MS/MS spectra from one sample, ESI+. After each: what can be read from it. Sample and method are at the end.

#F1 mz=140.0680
{"mzs": [96.0783, 111.0819, 140.0691], "intensities": [0.293, 0.078, 1.000], "ion": ["C4H11NNa+ (CO2 lost)", "", "C5H11NNaO2+ precursor"]}
Interpretation: Tentative composition C5H11NNaO2+. Another ion of the same compound would help confirm this. (p = 0.79). Retention time: 0.3 min.

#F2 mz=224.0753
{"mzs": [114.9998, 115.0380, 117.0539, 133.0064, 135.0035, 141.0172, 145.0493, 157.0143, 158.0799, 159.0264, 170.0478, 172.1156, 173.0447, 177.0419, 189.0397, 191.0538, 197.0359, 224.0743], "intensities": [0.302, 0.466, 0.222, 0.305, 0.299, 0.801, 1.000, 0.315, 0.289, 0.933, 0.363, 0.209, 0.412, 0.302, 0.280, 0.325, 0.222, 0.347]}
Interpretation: By mass alone: 117.0539 C5H9O3+. No confident formula. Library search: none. Retention time: 0.4 min.

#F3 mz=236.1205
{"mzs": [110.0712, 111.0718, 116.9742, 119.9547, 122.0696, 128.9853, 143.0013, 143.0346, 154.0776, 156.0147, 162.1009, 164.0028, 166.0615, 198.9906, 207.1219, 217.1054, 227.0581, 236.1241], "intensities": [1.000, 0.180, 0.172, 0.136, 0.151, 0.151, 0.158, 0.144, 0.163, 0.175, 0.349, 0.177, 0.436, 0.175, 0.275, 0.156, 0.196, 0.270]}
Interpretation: Tentative composition C11H15N4O2+. What was isolated is the M+1 isotope of that ion. Retention time: 0.5 min.

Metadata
Sample origin: Streptococcus pneumoniae
Mass spectrometer: maXis
Preparation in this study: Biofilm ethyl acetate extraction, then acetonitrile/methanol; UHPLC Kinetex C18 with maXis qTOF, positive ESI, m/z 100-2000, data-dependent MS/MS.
Material: biofilm extract
Title: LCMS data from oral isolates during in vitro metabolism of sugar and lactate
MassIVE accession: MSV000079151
